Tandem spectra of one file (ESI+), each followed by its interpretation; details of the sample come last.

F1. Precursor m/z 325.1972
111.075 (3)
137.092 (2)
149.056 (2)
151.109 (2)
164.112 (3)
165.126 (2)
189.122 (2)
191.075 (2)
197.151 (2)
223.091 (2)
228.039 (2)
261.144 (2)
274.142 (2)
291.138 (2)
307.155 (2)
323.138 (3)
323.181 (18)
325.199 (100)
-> Ion formula probably C16H30NaO5+. A better scan would help confirm this. RT 2.9 min.

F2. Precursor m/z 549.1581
107.048 (1) (C7H7O+)
181.045 (1) (C7H10NaO4+)
183.053 (2)
200.064 (1)
207.061 (1) (C9H12NaO4+)
233.077 (3) (C11H14NaO4+)
265.143 (1) (C15H21O4+)
283.145 (1)
305.122 (1)
307.146 (2)
337.103 (23) (C18H18NaO5+)
338.110 (4)
546.149 (4)
546.301 (1)
546.805 (2)
547.142 (1)
547.271 (2)
549.158 (100) (C24H30NaO13+ precursor)
-> Likely formula C24H30O13 ([M+Na]+, ion C24H30NaO13+). Another ion of the same compound would help confirm this. Confidence 0.73. RT 2.9 min.

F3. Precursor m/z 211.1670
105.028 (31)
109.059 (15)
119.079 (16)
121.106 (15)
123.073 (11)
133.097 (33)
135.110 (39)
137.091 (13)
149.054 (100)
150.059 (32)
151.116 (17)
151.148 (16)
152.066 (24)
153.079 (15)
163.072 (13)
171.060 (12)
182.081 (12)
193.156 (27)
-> Ion formula C13H23O2+; adduct and structure open. A better scan would help confirm this. Much of the strong signal is not assigned to this ion. RT 2.8 min.

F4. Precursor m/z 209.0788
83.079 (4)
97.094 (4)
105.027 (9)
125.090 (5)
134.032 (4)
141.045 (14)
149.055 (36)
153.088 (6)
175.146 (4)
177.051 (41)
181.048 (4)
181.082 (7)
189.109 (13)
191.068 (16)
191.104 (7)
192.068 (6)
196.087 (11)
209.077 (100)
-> Neutral losses: H2O to 191.068, CO to 181.082, CH4O to 177.051. RT 2.8 min.

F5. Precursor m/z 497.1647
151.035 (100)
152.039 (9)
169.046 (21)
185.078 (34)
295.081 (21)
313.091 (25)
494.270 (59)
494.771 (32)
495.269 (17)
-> Ion formula probably C23H29O12+. Much of the strong signal is not assigned to this ion. RT 2.9 min.

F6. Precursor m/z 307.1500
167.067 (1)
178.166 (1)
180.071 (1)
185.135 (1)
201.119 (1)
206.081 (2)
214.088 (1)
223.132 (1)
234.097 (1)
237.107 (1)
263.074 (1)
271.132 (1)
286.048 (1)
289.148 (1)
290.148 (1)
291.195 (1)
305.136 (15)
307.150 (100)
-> Ion formula probably C15H24NaO5+. A better scan would help confirm this. RT 2.8 min.

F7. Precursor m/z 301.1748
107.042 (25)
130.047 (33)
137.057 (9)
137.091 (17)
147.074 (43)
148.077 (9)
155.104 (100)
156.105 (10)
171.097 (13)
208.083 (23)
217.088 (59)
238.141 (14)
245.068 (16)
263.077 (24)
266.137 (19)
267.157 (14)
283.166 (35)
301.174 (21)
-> Ion formula probably C14H25N2O5+. Much of the strong signal is not assigned to this ion. RT 2.8 min.

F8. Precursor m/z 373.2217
109.095 (5)
119.077 (4)
135.113 (17)
137.093 (5)
151.147 (6) (C11H19+)
175.146 (13) (C13H19+)
193.157 (33) (C13H21O+)
211.167 (100) (C13H23O2+)
212.171 (11)
-> Likely formula C19H32O7 ([M+H]+, ion C19H33O7+). A better scan would help confirm this. Confidence 0.75. RT 2.8 min.

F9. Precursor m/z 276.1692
95.054 (6)
138.123 (10)
150.124 (7) (C5H16N3O2+)
232.179 (100) (C14H22N3+)
233.183 (22)
276.168 (18) (C15H22N3O2+ precursor)
-> Ion formula C15H22N3O2+; adduct and structure open. A better scan would help confirm this. Confidence 0.92. RT 2.9 min.
Candidates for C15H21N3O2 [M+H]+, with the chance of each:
CCCCCc1cccn1C(Cc1cnc[nH]1)C(=O)O (in silico) 0.10
none of these 0.90

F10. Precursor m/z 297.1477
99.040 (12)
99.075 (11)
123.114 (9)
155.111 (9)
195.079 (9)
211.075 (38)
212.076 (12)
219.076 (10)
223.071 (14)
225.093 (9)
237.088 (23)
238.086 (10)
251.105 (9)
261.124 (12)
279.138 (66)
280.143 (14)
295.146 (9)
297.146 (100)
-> Ion formula C19H21O3+; adduct and structure open. RT 2.9 min.

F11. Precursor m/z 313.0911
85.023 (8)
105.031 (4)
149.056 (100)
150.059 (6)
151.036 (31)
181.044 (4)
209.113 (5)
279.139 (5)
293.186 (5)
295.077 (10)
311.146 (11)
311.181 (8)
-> Ion formula probably C14H17O8+. The call may need more than this one scan. Much of the strong signal is not assigned to this ion. RT 2.9 min.

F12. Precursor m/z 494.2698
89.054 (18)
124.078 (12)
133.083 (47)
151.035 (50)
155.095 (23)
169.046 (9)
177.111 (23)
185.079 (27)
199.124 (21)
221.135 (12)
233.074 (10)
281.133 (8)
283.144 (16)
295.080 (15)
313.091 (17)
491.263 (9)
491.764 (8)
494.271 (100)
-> Ion formula probably C26H40NO8+. Another ion of the same compound would help confirm this. RT 2.9 min.

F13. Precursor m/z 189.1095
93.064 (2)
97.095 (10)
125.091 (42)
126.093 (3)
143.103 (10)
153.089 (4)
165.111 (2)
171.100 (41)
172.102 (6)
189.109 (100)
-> Tentatively Azelaic acid, O=C(O)CCCCCCCC(=O)O (C9H16O4, [M+H]+). RT 2.8 min.

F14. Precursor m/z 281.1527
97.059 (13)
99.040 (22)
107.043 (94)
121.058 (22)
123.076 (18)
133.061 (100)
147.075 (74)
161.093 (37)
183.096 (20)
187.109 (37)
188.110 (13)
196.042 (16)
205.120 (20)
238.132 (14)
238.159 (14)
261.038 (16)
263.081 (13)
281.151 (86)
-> Ion formula probably C19H21O2+. A better scan would help confirm this. Much of the strong signal is not assigned to this ion. RT 2.8 min.

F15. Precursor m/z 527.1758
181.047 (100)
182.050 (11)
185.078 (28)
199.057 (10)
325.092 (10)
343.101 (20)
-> Ion formula C24H31O13+; adduct and structure open. A better scan would help confirm this. Much of the strong signal is not assigned to this ion. RT 2.9 min.

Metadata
Species: Homo sapiens
Instrument: maXis
Clinical group: healthy
Material: skin
Dataset: DrugMetabolism
Accession: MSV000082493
